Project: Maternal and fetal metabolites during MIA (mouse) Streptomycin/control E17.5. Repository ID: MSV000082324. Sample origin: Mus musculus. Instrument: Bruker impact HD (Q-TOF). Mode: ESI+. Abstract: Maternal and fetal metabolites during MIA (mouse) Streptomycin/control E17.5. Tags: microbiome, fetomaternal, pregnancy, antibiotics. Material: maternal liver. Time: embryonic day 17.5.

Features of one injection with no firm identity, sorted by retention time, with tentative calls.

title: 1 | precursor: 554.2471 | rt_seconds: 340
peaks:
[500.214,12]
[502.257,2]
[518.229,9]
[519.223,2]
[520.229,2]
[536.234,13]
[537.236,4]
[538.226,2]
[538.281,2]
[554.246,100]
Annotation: Precursor loses H2O to 536.234, 2 H2O to 518.229, 3 H2O to 500.214. No formula scored well. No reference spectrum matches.

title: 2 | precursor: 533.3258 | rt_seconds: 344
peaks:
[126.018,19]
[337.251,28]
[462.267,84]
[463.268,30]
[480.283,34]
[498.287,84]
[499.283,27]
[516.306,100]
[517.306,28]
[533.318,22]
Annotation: Ion formula C26H49N2O7S+; adduct and structure open. Class: Steroids and steroid derivatives. Confidence 1.00.
Fragment ions: m/z 499.283 C25H43N2O6S+ (CH6O lost); m/z 498.287 C26H44NO6S+ (H2O + NH3 lost); m/z 480.283 C26H42NO5S+ (2 H2O + NH3 lost); m/z 462.267 C26H40NO4S+ (H9NO3 lost); m/z 126.018 C5H4NO3+

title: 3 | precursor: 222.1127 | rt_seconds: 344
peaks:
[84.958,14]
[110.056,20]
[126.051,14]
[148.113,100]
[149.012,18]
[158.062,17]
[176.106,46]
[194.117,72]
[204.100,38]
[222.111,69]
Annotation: Likely formula C12H15NO3 ([M+H]+, ion C12H16NO3+).

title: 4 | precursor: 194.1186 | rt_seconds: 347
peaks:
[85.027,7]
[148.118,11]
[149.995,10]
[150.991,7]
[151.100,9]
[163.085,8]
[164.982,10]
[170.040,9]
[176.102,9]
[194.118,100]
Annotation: Best ion formula, uncertain: C11H16NO2+. A better scan would help confirm this.

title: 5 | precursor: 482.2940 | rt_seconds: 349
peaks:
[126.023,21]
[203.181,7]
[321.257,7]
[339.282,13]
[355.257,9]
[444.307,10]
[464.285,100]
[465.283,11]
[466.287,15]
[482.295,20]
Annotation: Precursor loses H2O to 464.285. No formula scored well. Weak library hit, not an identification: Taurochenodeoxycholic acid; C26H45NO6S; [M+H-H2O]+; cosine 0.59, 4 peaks.

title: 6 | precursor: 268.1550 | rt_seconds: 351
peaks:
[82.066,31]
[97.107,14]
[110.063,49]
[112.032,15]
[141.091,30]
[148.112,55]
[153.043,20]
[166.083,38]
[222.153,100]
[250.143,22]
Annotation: Likely formula C14H21NO4 ([M+H]+, ion C14H22NO4+).

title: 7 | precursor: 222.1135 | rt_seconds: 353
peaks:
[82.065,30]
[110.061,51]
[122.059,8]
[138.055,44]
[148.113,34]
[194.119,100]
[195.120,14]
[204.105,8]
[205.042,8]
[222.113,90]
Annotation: Likely formula C12H15NO3 ([M+H]+, ion C12H16NO3+). Confidence 0.76.
Ranked candidates for C12H15NO3 [M+H]+: CCC(C)C1C(=O)OCc2ccc(C=O)n21: 23%; Cc1ccc(C=O)n1C1C(=O)OC(C)C1C (in silico): 3%; not listed: 74%
Fragment ions: m/z 222.113 C12H16NO3+ precursor; m/z 194.119 C11H16NO2+ (CO lost); m/z 148.113 C10H14N+ (C2H2O3 lost); m/z 138.055 C7H8NO2+ (C5H8O lost); m/z 110.061 C6H8NO+; m/z 82.065 C5H8N+

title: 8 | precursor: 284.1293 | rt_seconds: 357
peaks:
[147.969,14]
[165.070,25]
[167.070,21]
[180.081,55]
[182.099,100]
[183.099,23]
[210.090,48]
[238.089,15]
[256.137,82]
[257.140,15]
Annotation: Ion formula C17H18NO3+; adduct and structure open. A better scan would help confirm this.

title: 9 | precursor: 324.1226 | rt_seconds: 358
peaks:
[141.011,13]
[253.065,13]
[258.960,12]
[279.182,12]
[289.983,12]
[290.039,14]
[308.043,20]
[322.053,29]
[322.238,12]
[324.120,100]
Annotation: Best ion formula, uncertain: C17H19NNaO4+. This ion alone may not settle the call. Some main peaks are unassigned, so the spectrum may be mixed.

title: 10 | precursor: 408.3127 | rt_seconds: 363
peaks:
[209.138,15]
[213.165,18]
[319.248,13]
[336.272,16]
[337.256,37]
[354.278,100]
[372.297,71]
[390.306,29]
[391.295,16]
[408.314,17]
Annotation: Likely formula C24H41NO4 ([M+H]+, ion C24H42NO4+).

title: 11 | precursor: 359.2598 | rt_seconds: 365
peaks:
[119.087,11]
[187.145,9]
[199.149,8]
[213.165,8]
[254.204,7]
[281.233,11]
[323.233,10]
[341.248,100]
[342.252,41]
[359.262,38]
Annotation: Ion formula C23H35O3+; adduct and structure open. Class: Steroids and steroid derivatives. Confidence 0.97.
Ranked candidates for C23H38O5 [M+H-2H2O]+: Norcholic acid, CC(CC(=O)O)C1CCC2C3C(O)CC4CC(O)CCC4(C)C3CC(O)C12C: 21%; not listed: 79%
Fragment ions: m/z 359.262 C23H35O3+ precursor; m/z 341.248 C23H33O2+ (H2O lost); m/z 213.165 C16H21+; m/z 199.149 C15H19+

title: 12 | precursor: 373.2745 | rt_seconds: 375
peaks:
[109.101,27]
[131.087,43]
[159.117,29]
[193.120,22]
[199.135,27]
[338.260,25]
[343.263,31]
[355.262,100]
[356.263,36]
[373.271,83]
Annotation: Precursor loses CH2O to 343.263. By mass alone: 159.117 C12H15+, 131.087 C10H11+. No formula scored well. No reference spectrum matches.

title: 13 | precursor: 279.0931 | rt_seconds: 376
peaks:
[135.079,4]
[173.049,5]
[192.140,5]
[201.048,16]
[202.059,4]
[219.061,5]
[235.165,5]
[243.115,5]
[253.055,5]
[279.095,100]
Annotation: [M+H]+ of C18H15OP; a weak lead is Triphenylphosphine oxide, O=P(c1ccccc1)(c1ccccc1)c1ccccc1 or something close to it.

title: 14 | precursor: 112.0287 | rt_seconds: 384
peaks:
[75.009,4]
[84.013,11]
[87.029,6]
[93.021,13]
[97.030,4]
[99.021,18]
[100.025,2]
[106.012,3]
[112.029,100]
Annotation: No formula scored well. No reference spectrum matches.

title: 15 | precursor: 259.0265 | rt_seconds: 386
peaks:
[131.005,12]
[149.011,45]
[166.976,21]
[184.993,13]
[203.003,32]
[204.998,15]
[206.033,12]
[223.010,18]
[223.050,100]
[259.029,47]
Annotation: Probably not a sample metabolite as such: iron adduct ion, FeC9H15O5+. Confidence 0.80.

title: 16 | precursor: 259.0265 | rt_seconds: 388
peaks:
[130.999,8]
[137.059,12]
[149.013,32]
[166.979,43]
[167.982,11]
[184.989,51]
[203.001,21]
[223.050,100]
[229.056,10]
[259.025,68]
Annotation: Likely metal adduct ion. Confidence 0.63.

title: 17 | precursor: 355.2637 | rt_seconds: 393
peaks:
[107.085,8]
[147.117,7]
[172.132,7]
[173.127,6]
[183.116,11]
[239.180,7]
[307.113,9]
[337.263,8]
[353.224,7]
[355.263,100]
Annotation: Best ion formula, uncertain: C24H35O2+.

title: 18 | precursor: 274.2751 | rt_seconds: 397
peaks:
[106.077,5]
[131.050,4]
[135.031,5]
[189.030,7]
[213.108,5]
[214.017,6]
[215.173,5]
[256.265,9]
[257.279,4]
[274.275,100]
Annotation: Ion formula C16H36NO2+; adduct and structure open. A better scan would help confirm this.

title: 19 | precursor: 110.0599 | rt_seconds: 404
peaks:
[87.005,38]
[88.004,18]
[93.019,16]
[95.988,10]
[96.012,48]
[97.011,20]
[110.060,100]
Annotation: Best ion formula, uncertain: C6H8NO+. Some main peaks are unassigned, so the spectrum may be mixed.

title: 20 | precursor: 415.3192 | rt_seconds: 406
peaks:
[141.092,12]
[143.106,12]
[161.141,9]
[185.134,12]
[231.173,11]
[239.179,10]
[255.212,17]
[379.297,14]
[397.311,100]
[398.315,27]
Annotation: Likely formula C27H42O3 ([M+H]+, ion C27H43O3+). Confidence 0.71.
Fragment ions: m/z 397.311 C27H41O2+ (H2O lost); m/z 379.297 C27H39O+ (2 H2O lost); m/z 255.212 C19H27+; m/z 239.179 C18H23+; m/z 231.173 C16H23O+; m/z 185.134 C14H17+; m/z 143.106 C8H15O2+; m/z 141.092 C8H13O2+

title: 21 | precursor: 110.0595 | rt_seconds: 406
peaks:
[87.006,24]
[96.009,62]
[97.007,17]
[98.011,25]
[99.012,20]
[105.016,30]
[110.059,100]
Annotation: Best ion formula, uncertain: C6H8NO+. Some main peaks are unassigned, so the spectrum may be mixed.

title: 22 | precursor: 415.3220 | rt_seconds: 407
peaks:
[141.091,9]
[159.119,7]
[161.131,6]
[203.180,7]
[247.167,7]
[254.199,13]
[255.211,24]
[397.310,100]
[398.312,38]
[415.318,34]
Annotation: Likely formula C27H42O3 ([M+H]+, ion C27H43O3+). Class: Steroids and steroid derivatives. Confidence 0.80.
Fragment ions: m/z 415.318 C27H43O3+ precursor; m/z 397.310 C27H41O2+ (H2O lost); m/z 255.211 C19H27+; m/z 203.180 C15H23+; m/z 141.091 C8H13O2+

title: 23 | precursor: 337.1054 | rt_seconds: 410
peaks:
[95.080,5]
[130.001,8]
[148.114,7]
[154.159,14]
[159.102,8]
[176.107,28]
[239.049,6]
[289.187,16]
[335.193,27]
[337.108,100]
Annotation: By mass alone: 154.159 C10H20N+. No formula scored well. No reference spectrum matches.

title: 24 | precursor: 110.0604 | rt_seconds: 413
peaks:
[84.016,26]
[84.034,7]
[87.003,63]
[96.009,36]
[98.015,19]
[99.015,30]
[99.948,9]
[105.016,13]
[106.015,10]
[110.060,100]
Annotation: Best ion formula, uncertain: C6H8NO+. Some main peaks are unassigned, so the spectrum may be mixed.

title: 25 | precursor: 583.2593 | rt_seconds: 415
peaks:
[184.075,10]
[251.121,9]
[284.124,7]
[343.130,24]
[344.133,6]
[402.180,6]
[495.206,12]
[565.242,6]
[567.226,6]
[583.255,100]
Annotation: No formula scored well. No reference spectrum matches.

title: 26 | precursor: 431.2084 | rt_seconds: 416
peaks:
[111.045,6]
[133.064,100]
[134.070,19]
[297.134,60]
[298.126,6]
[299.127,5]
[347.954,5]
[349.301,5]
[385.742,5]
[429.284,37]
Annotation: Best ion formula, uncertain: C24H31O7+. A better scan would help confirm this. Confidence 0.81.
Fragment ions: m/z 299.127 C18H19O4+; m/z 297.134 C15H21O6+; m/z 133.064 C9H9O+; m/z 111.045 C6H7O2+

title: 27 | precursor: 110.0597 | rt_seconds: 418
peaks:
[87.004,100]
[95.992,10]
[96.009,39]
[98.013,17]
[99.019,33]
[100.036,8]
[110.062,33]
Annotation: Ion formula C6H8NO+; adduct and structure open. A better scan would help confirm this. Some main peaks are unassigned, so the spectrum may be mixed.

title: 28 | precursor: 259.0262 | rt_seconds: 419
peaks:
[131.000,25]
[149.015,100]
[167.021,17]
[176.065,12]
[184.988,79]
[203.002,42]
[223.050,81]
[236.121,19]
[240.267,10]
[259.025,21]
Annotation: Likely metal adduct ion. Confidence 0.63.

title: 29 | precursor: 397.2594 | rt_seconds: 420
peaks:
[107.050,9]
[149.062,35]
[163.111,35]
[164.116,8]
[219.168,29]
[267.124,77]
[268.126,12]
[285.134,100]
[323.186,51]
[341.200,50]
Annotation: Tentatively CC(C)(C)c1cc(CCC(=O)OCC(CO)(CO)CO)cc(C(C)(C)C)c1O (C22H36O6, [M+H]+). A better scan would help confirm this. Confidence 0.62.
Ranked candidates for C22H36O6 [M+H]+: CC(C)(C)c1cc(CCC(=O)OCC(CO)(CO)CO)cc(C(C)(C)C)c1O: 62%; not listed: 38%
Fragment ions: m/z 323.186 C18H27O5+ (C4H10O lost); m/z 285.134 C14H21O6+; m/z 267.124 C14H19O5+; m/z 163.111 C11H15O+; m/z 107.050 C7H7O+

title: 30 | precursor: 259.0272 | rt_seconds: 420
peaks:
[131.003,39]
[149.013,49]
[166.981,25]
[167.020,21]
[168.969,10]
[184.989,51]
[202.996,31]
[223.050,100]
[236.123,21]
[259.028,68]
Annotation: Likely metal adduct ion. Confidence 0.63.

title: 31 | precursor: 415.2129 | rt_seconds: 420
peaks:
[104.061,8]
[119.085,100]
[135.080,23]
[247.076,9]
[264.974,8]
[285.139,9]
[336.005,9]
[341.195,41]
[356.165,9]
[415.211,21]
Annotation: Best ion formula, uncertain: C24H31O6+. A better scan would help confirm this. Confidence 0.85.
Fragment ions: m/z 415.211 C24H31O6+ precursor; m/z 135.080 C9H11O+; m/z 119.085 C9H11+

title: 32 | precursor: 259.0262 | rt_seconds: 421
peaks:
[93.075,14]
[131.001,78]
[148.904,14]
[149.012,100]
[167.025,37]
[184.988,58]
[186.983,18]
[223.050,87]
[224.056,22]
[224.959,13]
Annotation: Likely metal adduct ion. Confidence 0.63.

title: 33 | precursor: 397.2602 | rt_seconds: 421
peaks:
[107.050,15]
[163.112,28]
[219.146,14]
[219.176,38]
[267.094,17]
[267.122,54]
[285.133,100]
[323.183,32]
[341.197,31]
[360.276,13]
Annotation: [M+H]+ of C22H36O6, probably CC(C)(C)c1cc(CCC(=O)OCC(CO)(CO)CO)cc(C(C)(C)C)c1O. A better scan would help confirm this. Confidence 0.72.
Ranked candidates for C22H36O6 [M+H]+: CC(C)(C)c1cc(CCC(=O)OCC(CO)(CO)CO)cc(C(C)(C)C)c1O: 72%; not listed: 28%
Fragment ions: m/z 341.197 C18H29O6+ from *c1cc(CCC(=O)OCC(CO)(CO)CO)cc(C(C)(C)C)c1O; m/z 323.183 C18H27O5+ (C4H10O lost); m/z 285.133 C14H21O6+; m/z 267.122 C14H19O5+; m/z 219.176 C15H23O+ from *Cc1cc(C(C)(C)C)c(O)c(C(C)(C)C)c1; m/z 163.112 C11H15O+; m/z 107.050 C7H7O+ hydroxybenzyl

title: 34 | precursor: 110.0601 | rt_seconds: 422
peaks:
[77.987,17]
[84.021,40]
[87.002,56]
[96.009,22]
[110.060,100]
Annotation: Ion formula C6H8NO+; adduct and structure open. Some main peaks are unassigned, so the spectrum may be mixed.
